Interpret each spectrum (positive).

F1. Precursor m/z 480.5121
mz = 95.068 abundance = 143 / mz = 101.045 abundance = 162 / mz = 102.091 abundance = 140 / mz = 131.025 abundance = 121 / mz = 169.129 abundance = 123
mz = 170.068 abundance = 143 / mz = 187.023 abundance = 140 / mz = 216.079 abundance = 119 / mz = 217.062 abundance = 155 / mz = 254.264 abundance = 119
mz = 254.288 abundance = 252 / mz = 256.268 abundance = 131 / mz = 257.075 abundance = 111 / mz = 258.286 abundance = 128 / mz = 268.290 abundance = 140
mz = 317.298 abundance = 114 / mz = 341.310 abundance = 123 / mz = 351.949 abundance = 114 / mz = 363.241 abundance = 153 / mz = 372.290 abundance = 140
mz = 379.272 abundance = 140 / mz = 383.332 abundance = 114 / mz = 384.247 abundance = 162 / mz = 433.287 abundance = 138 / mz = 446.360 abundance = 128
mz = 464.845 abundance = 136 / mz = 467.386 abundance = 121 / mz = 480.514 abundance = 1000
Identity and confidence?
Ion formula probably C32H66NO+. A better scan would help confirm this. Much of the strong signal is not assigned to this ion. It comes off at 8.4 min.

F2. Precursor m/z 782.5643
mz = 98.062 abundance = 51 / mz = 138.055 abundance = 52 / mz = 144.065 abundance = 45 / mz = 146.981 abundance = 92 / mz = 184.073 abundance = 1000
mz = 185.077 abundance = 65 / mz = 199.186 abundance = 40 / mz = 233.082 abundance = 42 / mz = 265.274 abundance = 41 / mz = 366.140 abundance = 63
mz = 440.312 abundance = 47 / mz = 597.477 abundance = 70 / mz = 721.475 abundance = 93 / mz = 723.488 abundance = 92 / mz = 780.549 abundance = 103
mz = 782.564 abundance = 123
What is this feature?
Ion formula probably C42H82NNaO8P+. It comes off at 8.7 min.
Fragment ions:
m/z 138.055 C7H8NO2+
m/z 144.065 C6H10NO3+
m/z 146.981 C2H5NaO4P+
m/z 233.082 C13H13O4+
m/z 440.312 C21H47NO6P+
m/z 723.488 C39H73NaO8P+ loss of C3H9N
m/z 782.564 precursor

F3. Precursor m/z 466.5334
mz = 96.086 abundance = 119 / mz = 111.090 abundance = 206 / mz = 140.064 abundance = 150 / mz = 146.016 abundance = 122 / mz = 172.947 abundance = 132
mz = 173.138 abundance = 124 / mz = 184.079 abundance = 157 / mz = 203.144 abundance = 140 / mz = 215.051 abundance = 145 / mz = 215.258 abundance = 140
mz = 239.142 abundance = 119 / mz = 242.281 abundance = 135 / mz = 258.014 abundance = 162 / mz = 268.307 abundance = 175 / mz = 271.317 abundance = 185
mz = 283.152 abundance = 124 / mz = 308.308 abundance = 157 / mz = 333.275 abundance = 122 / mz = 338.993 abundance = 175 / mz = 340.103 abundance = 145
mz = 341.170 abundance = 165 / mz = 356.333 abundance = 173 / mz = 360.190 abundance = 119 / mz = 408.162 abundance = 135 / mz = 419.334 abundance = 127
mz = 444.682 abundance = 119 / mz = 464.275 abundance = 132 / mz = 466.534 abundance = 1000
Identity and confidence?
Ion formula probably C32H68N+. A better scan would help confirm this. Much of the strong signal is not assigned to this ion. It comes off at 8.8 min.

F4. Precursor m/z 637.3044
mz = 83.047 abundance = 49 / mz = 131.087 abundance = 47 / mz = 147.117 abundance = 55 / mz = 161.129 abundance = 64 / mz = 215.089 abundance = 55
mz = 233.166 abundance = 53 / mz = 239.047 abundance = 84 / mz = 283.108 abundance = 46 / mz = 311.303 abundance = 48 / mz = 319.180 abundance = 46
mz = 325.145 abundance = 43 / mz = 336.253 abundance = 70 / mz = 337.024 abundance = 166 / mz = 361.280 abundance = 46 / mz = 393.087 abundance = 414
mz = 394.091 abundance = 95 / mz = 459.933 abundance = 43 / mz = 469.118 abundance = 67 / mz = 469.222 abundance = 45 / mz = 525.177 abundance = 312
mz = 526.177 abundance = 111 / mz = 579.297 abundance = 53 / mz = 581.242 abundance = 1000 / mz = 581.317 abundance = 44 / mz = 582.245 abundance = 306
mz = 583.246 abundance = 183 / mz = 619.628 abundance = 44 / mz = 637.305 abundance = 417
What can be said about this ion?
Ion formula probably C33H51O8P2+. It comes off at 8.8 min.
Chance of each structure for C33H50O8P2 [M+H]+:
0.47 CC(C)(C)c1ccc(OP2(=O)OCC3(CO2)COP(=O)(Oc2ccc(C(C)(C)C)cc2C(C)(C)C)OC3)c(C(C)(C)C)c1
0.53 not listed
Fragment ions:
m/z 131.087 C10H11+
m/z 147.117 C11H15+
m/z 283.108 C14H20O4P+
m/z 393.087 C15H23O8P2+
m/z 469.118 C21H27O8P2+ loss of C12H24
m/z 525.177 C25H35O8P2+ loss of C8H16
m/z 579.297 C31H49O6P2+ loss of C2H2O2
m/z 581.242 C29H43O8P2+ loss of C4H8
m/z 581.317 C31H51O6P2+ loss of C2O2
m/z 637.305 precursor

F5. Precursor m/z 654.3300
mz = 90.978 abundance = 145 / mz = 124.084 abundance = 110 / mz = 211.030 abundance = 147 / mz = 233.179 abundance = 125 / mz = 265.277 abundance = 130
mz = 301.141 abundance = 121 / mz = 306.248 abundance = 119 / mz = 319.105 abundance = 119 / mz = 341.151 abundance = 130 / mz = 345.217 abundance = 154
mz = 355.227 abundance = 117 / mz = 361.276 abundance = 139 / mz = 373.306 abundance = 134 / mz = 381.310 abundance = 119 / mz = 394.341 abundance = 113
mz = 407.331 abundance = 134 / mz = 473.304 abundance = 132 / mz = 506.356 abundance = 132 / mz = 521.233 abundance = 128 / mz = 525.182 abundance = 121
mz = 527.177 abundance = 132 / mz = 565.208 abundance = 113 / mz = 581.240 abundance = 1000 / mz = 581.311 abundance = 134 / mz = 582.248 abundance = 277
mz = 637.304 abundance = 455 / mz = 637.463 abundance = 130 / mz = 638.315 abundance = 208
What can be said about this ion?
Ion formula probably C33H54NO8P2+. This spectrum alone may not be enough to confirm it. It comes off at 8.8 min.
Chance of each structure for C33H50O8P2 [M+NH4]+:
0.25 CC(C)(C)c1ccc(OP2(=O)OCC3(CO2)COP(=O)(Oc2ccc(C(C)(C)C)cc2C(C)(C)C)OC3)c(C(C)(C)C)c1
0.75 not listed
Fragment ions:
m/z 233.179 C15H23NO+•
m/z 319.105 C10H25O7P2+
m/z 345.217 C18H34O4P+
m/z 381.310 C20H46O4P+
m/z 525.182 C25H35O8P2+ loss of C8H19N
m/z 581.240 C29H43O8P2+ loss of C4H11N
m/z 582.248 C29H44O8P2+•
m/z 637.304 C33H51O8P2+ loss of NH3
m/z 638.315 C33H52O8P2+•

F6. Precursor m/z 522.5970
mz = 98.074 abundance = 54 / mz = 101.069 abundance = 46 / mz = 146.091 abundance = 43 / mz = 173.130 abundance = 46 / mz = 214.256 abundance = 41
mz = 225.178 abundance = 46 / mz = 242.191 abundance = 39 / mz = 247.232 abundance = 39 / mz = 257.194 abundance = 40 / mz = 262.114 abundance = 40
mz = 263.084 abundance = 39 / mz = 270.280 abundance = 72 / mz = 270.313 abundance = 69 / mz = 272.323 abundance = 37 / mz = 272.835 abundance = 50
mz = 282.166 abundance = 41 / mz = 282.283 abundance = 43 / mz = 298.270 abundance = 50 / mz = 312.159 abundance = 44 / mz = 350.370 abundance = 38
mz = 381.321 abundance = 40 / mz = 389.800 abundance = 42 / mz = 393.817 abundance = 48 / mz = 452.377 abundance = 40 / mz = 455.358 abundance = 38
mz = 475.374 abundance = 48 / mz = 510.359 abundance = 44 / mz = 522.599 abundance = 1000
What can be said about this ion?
Ion formula probably C36H76N+. It comes off at 9.1 min.

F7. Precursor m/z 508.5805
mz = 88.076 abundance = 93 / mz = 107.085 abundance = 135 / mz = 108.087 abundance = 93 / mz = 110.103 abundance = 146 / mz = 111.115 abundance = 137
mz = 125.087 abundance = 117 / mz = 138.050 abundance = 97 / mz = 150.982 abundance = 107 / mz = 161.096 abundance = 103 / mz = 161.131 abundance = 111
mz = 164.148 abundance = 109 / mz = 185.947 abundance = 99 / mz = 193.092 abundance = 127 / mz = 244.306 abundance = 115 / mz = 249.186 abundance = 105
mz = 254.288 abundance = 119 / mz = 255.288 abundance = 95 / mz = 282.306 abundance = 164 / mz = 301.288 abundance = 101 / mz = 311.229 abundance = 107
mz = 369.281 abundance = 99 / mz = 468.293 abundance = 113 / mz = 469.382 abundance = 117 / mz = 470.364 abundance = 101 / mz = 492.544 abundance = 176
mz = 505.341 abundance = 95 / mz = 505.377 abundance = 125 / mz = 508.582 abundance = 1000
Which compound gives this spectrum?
Ion formula probably C35H74N+. A better scan would help confirm this. Much of the strong signal is not assigned to this ion. It comes off at 9.2 min.

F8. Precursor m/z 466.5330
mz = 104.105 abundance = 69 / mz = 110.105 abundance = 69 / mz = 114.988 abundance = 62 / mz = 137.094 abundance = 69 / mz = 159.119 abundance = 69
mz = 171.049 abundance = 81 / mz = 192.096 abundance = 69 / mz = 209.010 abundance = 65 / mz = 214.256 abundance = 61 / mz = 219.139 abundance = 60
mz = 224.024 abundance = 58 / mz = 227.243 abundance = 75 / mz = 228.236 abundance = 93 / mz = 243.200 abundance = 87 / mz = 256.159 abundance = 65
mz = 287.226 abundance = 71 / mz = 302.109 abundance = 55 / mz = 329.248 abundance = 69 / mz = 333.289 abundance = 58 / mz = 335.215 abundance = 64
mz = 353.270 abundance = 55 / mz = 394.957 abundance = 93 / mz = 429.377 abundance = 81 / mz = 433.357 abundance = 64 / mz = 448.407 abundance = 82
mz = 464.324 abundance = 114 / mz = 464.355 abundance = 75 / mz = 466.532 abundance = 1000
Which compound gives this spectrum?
Ion formula probably C32H68N+. A better scan would help confirm this. It comes off at 9.3 min.

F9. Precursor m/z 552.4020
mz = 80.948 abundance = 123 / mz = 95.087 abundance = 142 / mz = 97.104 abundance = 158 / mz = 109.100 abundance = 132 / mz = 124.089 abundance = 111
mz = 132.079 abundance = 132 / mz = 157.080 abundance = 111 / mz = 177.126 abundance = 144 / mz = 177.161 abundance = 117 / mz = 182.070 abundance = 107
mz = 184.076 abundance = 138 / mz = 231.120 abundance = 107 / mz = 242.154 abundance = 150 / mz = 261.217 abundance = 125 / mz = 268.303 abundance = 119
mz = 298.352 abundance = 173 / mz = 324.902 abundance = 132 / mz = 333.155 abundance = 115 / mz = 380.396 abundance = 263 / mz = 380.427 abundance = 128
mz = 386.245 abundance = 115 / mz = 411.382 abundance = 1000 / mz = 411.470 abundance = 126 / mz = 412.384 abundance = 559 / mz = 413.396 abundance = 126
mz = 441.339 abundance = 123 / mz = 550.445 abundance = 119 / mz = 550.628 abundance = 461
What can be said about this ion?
Ion formula probably C28H59NO7P+. It comes off at 9.4 min.
Fragment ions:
m/z 109.100 C8H13+
m/z 177.126 C12H17O+
m/z 184.076 C12H10NO+
m/z 242.154 C16H20NO+
m/z 380.427 C26H54N+ loss of C2H5O7P
m/z 411.382 C26H51O3+ loss of C2H8NO4P
m/z 413.396 C26H53O3+ loss of C2H6NO4P

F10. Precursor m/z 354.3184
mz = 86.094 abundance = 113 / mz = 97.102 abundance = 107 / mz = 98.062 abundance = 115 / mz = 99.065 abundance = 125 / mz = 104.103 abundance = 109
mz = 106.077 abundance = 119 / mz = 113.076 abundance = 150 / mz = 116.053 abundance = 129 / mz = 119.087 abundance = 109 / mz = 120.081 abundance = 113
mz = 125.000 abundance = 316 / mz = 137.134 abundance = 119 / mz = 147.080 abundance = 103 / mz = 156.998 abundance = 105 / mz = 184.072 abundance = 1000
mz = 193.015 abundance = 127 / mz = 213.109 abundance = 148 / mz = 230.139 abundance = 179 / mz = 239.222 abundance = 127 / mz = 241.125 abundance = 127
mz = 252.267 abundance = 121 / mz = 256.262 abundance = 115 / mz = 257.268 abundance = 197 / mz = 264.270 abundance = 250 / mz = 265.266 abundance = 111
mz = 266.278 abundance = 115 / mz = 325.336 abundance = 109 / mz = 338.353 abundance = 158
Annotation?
Small ions: 120.081 C8H10N+, 97.102 C7H13+. It comes off at 9.5 min.

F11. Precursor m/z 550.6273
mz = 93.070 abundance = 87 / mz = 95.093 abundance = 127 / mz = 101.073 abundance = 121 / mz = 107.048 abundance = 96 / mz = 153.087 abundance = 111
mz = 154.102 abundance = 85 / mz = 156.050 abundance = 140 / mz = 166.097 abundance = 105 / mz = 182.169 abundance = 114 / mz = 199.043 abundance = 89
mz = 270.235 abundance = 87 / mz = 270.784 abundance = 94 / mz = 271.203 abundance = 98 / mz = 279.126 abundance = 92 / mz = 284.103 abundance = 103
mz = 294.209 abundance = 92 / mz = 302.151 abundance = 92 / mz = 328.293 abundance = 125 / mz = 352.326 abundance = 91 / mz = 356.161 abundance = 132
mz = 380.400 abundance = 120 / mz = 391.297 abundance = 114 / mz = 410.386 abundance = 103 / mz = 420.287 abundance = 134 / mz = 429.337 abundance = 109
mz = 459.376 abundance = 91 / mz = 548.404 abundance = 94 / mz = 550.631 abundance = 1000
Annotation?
Ion formula probably C38H80N+. A better scan would help confirm this. Much of the strong signal is not assigned to this ion. It comes off at 9.6 min.

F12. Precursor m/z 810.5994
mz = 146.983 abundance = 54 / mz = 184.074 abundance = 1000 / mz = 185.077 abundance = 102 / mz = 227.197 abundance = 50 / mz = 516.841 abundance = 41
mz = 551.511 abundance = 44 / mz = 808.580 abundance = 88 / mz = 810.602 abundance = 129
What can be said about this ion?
Probably PC 38:4, C46H84NO8P, as [M+H]+. It comes off at 9.6 min.
Fragment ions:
m/z 184.074 C5H15NO4P+
m/z 810.602 precursor

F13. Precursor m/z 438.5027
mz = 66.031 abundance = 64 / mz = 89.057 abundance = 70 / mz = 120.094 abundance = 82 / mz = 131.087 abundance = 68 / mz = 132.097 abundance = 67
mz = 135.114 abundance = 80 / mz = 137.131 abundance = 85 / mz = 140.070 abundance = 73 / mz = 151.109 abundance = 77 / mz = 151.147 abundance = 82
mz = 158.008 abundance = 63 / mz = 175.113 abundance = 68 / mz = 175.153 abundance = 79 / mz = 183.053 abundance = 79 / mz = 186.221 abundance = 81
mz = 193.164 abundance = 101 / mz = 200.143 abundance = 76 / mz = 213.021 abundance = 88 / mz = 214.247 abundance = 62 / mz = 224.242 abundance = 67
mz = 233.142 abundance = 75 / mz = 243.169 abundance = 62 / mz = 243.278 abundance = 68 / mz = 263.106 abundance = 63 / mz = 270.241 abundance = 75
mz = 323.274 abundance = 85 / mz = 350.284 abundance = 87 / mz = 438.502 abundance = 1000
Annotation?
Ion formula probably C30H64N+. A better scan would help confirm this. It comes off at 9.8 min.

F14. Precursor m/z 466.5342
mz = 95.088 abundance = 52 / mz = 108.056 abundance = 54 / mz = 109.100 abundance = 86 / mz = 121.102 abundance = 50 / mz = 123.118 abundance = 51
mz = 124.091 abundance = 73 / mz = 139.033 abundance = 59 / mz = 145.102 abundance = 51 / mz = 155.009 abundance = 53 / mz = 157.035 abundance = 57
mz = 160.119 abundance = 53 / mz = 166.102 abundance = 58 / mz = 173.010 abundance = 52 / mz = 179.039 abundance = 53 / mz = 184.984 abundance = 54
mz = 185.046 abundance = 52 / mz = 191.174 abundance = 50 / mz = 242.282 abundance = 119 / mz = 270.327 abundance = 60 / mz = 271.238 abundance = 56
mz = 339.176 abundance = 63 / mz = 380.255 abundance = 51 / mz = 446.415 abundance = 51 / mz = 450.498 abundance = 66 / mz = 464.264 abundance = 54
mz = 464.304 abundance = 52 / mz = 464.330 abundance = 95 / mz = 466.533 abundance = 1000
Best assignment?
Ion formula probably C32H68N+. It comes off at 9.8 min.

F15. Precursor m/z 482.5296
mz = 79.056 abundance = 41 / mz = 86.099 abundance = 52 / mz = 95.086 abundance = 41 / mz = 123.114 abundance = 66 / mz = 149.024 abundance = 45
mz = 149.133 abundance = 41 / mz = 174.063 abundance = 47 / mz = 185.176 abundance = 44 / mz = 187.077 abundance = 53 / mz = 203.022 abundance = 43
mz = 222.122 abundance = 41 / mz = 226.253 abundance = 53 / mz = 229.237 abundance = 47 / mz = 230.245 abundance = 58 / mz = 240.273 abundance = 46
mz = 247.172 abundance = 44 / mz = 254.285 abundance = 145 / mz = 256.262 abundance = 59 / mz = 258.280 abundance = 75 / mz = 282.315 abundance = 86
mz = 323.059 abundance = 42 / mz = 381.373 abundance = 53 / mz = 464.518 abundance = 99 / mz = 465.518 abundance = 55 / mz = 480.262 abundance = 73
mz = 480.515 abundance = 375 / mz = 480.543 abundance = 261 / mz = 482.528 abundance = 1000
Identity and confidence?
Composition C32H68NO+; not identified further. A better scan would help confirm this. It comes off at 9.8 min.

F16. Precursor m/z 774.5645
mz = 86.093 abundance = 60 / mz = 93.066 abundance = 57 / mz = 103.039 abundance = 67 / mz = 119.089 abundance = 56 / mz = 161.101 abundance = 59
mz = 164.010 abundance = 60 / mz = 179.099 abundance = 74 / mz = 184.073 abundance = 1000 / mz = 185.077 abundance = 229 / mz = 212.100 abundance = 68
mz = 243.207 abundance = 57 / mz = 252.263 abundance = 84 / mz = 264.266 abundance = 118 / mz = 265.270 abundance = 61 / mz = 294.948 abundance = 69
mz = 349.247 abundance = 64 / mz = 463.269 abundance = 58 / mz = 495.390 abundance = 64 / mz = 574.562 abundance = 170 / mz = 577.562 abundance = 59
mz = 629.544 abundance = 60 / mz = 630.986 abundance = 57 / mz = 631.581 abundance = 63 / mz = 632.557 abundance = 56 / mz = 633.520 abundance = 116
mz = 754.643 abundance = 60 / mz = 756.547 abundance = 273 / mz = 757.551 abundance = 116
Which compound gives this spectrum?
Likely formula C42H80NO9P ([M+H]+, ion C42H81NO9P+). It comes off at 9.9 min.
Fragment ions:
m/z 103.039 C4H7O3+
m/z 164.010 C4H7NO4P+
m/z 184.073 C5H15NO4P+
m/z 633.520 C36H74O6P+ loss of C6H7NO3
m/z 756.547 C42H79NO8P+ loss of H2O

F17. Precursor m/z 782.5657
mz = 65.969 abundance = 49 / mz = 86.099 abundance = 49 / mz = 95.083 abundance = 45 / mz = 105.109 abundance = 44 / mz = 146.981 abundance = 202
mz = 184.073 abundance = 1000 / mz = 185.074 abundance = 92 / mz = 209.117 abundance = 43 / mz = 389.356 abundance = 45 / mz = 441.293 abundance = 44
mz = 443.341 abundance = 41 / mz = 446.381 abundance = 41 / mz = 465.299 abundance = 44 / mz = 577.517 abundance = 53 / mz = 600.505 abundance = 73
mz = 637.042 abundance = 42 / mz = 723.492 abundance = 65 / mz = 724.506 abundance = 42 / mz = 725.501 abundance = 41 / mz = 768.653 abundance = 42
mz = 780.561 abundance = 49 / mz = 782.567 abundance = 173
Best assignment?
Ion formula probably C42H82NNaO8P+. It comes off at 10.1 min.
Fragment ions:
m/z 146.981 C2H5NaO4P+
m/z 209.117 C12H17O3+
m/z 446.381 C25H52NO5+
m/z 465.299 C23H46O7P+
m/z 600.505 C33H72NNaO4P+ loss of C9H10O4
m/z 723.492 C39H73NaO8P+ loss of C3H9N
m/z 782.567 precursor

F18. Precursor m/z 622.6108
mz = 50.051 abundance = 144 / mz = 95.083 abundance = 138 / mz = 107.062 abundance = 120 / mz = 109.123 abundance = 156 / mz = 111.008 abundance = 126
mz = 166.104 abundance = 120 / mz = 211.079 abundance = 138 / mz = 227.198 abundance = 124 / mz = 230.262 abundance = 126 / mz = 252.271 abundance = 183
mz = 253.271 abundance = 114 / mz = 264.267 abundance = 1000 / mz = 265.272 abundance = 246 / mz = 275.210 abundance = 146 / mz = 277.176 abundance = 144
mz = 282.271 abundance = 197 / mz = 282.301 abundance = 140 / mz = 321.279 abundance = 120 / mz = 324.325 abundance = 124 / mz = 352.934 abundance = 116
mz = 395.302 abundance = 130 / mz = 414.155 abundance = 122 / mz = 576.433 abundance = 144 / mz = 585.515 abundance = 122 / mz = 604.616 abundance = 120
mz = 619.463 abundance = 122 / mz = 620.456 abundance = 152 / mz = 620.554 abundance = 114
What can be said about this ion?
Probably Cer 40:1;O2, C40H79NO3, as [M+H]+. Much of the strong signal is not assigned to this ion. It comes off at 10.2 min.

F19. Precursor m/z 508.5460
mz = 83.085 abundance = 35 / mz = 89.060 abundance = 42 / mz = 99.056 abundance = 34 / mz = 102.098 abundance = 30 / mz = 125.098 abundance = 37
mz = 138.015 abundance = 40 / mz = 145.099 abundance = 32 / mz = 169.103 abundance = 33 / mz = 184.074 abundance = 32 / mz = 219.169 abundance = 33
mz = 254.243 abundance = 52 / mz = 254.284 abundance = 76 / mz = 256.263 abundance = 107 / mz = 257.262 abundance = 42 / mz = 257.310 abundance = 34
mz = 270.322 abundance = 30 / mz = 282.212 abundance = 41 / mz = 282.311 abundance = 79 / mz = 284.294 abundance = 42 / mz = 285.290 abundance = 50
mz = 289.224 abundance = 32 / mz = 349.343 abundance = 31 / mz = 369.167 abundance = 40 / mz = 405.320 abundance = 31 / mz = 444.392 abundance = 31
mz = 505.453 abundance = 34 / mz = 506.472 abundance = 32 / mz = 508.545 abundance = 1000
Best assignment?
Small ions: 89.060 C4H9O2+, 83.085 C6H11+. It comes off at 10.3 min.

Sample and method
MS platform: maXis
Run type: medium control
Dataset: Bicarbonate and Pseudomonas 3D
Accession: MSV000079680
